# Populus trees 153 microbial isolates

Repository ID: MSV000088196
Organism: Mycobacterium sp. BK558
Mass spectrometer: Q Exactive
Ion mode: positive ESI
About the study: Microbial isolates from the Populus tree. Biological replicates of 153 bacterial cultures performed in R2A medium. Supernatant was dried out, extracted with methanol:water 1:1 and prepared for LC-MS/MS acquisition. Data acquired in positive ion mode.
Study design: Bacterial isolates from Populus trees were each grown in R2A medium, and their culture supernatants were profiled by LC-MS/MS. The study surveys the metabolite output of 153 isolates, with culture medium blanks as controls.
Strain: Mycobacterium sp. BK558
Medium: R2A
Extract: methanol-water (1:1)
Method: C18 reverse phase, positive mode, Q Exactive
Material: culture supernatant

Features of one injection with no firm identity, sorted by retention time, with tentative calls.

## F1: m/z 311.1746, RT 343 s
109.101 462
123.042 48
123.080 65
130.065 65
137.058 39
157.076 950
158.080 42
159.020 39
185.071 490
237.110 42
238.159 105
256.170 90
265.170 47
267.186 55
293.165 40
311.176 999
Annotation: Tentative composition C19H23N2O2+. Another ion of the same compound would help confirm this.
Peak assignments: 109.101 = C8H13+; 123.080 = C8H11O+; 130.065 = C9H8N+; 157.076 = C10H9N2+; 185.071 = C11H9N2O+; 238.159 = C17H20N+; 256.170 = C17H22NO+; 265.170 = C18H21N2+; 267.186 = C18H23N2+; 293.165 = C19H21N2O+; 311.176 = C19H23N2O2+ precursor

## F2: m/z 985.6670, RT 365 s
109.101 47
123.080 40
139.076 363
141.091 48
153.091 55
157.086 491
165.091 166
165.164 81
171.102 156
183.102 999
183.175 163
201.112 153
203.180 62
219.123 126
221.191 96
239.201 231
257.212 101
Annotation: Low-mass fragments fit 171.102 C9H15O3+, 165.164 C12H21+, 157.086 C8H13O3+.

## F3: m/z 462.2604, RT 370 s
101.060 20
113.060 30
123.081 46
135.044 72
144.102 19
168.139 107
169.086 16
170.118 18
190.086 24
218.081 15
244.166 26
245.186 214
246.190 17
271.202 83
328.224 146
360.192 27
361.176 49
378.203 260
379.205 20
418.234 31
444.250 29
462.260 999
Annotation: Tentative composition C24H36N3O6+.
Peak assignments: 101.060 = C5H9O2+; 113.060 = C6H9O2+; 123.081 = C8H11O+; 135.044 = C8H7O2+; 144.102 = C7H14NO2+; 168.139 = C10H18NO+; 169.086 = C9H13O3+; 170.118 = C9H16NO2+; 190.086 = C11H12NO2+; 218.081 = C12H12NO3+; 244.166 = C11H22N3O3+; 245.186 = C12H25N2O3+; 271.202 = C14H27N2O3+; 328.224 = C16H30N3O4+; 360.192 = C19H26N3O4+; 361.176 = C19H25N2O5+; 378.203 = C19H28N3O5+; 418.234 = C22H32N3O5+; 444.250 = C24H34N3O5+; 462.260 = C24H36N3O6+ precursor

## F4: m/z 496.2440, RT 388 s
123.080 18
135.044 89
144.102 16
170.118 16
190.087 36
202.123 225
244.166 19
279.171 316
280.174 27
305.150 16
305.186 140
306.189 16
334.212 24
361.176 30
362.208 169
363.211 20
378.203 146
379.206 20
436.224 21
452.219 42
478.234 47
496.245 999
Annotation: Likely formula C27H33N3O6 ([M+H]+, ion C27H34N3O6+).
Peak assignments: 123.080 = C8H11O+; 135.044 = C8H7O2+; 144.102 = C7H14NO2+; 170.118 = C9H16NO2+; 190.087 = C11H12NO2+; 202.123 = C13H16NO+; 244.166 = C11H22N3O3+; 279.171 = C15H23N2O3+; 305.150 = C16H21N2O4+; 305.186 = C17H25N2O3+; 334.212 = C18H28N3O3+; 361.176 = C19H25N2O5+; 362.208 = C19H28N3O4+; 378.203 = C19H28N3O5+; 436.224 = C25H30N3O4+; 452.219 = C25H30N3O5+; 478.234 = C27H32N3O5+; 496.245 = C27H34N3O6+ precursor

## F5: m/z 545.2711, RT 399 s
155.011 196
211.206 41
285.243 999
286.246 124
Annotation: Probably LPI 14:0, C23H45O12P, as [M+H]+.
Peak assignments: 155.011 = C3H8O5P+; 211.206 = C14H27O+; 285.243 = C17H33O3+

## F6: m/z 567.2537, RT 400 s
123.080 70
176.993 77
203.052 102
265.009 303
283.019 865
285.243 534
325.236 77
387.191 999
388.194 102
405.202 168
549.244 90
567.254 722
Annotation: A weak lead: LPI 14:0, C23H45O12P, [M+Na]+.
Peak assignments: 123.080 = C8H11O+; 176.993 = C3H7NaO5P+; 203.052 = C6H12NaO6+; 265.009 = C6H11NaO8P+; 283.019 = C6H13NaO9P+; 285.243 = C17H33O3+; 325.236 = C17H34NaO4+; 387.191 = C17H33NaO6P+; 405.202 = C17H35NaO7P+; 549.244 = C23H43NaO11P+; 567.254 = C23H45NaO12P+ precursor

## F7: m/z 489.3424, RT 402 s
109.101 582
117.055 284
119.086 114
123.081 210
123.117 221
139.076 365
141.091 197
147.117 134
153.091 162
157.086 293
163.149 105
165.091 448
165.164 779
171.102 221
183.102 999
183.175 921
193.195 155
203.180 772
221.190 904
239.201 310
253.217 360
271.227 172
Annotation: Tentative composition C26H49O8+.
Peak assignments: 109.101 = C8H13+; 117.055 = C5H9O3+; 119.086 = C9H11+; 123.081 = C8H11O+; 123.117 = C9H15+; 139.076 = C8H11O2+; 141.091 = C8H13O2+; 147.117 = C11H15+; 153.091 = C9H13O2+; 157.086 = C8H13O3+; 163.149 = C12H19+; 165.091 = C10H13O2+; 165.164 = C12H21+; 171.102 = C9H15O3+; 183.102 = C10H15O3+; 183.175 = C12H23O+; 193.195 = C14H25+; 203.180 = C15H23+; 221.190 = C15H25O+; 239.201 = C15H27O2+; 253.217 = C16H29O2+; 271.227 = C16H31O3+

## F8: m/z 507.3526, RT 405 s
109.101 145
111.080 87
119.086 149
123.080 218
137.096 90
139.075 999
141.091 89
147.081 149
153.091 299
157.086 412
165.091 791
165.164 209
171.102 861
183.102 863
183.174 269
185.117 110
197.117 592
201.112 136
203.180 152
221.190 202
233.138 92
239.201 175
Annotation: Ranked ion formulas (unconfirmed): C26H51O9+ 0.81. If right, neutral C26H50O9, [M+H]+. Under C26H51O9+: fragment formulas: 239.201 C15H27O2+, 233.138 C11H21O5+, 221.190 C15H25O+, 203.180 C15H23+, 201.112 C10H17O4+, 197.117 C11H17O3+, 185.117 C10H17O3+, 183.174 C12H23O+, 183.102 C10H15O3+, 171.102 C9H15O3+, 165.164 C12H21+, 165.091 C10H13O2+, 157.086 C8H13O3+, 153.091 C9H13O2+, 147.081 C10H11O+, 141.091 C8H13O2+, 139.075 C8H11O2+, 137.096 C9H13O+, 123.080 C8H11O+, 119.086 C9H11+, 111.080 C7H11O+, 109.101 C8H13+.

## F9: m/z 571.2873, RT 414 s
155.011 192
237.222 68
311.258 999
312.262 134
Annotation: A weak lead: LPI 16:1, C25H47O12P, [M+H]+.
Peak assignments: 155.011 = C3H8O5P+; 237.222 = C16H29O+; 311.258 = C19H35O3+

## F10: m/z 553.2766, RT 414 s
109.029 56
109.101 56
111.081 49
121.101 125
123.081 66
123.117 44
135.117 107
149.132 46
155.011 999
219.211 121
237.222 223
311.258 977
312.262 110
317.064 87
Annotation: Probably LPI 16:1, C25H47O12P, as [M+H-H2O]+.
Peak assignments: 109.029 = C6H5O2+; 109.101 = C8H13+; 111.081 = C7H11O+; 121.101 = C9H13+; 123.081 = C8H11O+; 123.117 = C9H15+; 135.117 = C10H15+; 149.132 = C11H17+; 155.011 = C3H8O5P+; 219.211 = C16H27+; 237.222 = C16H29O+; 311.258 = C19H35O3+; 317.064 = C9H18O10P+

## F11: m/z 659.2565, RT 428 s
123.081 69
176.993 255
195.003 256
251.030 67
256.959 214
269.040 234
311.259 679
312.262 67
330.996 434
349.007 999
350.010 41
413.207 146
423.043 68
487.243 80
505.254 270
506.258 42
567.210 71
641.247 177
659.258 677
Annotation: Mass differences fit H2O to 641.247. Low-mass fragments fit 123.081 C8H11O+.

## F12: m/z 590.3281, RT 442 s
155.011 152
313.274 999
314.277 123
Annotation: Probably LPI 16:0, C25H49O12P, as [M+NH4]+.
Peak assignments: 155.011 = C3H8O5P+; 313.274 = C19H37O3+

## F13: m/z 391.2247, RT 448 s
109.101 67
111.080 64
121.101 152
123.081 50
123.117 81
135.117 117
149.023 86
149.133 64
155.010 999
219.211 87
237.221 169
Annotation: Tentative composition C19H36O6P+.
Ranked candidates for C19H35O6P [M+H]+: CCCCCCC=CCCCCCCCC(=O)OCC1COP(=O)(O)O1, p=0.29; not listed, p=0.71
Peak assignments: 109.101 = C8H13+; 111.080 = C7H11O+; 121.101 = C9H13+; 123.081 = C8H11O+; 123.117 = C9H15+; 135.117 = C10H15+; 149.023 = C8H5O3+; 149.133 = C11H17+; 155.010 = C3H8O5P+; 219.211 = C16H27+; 237.221 = C16H29O+

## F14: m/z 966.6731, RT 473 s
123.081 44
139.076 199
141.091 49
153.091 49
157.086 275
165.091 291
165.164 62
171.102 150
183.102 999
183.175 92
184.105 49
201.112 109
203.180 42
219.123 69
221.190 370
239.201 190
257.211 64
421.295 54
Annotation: Low-mass fragments fit 171.102 C9H15O3+, 165.164 C12H21+, 157.086 C8H13O3+.

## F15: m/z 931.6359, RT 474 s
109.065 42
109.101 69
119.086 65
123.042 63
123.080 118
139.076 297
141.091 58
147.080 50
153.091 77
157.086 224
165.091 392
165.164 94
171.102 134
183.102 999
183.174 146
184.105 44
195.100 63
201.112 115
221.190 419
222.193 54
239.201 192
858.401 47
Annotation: Low-mass fragments fit 171.102 C9H15O3+, 165.164 C12H21+, 157.086 C8H13O3+, 141.091 C8H13O2+, 123.080 C8H11O+, 119.086 C9H11+, 109.101 C8H13+.
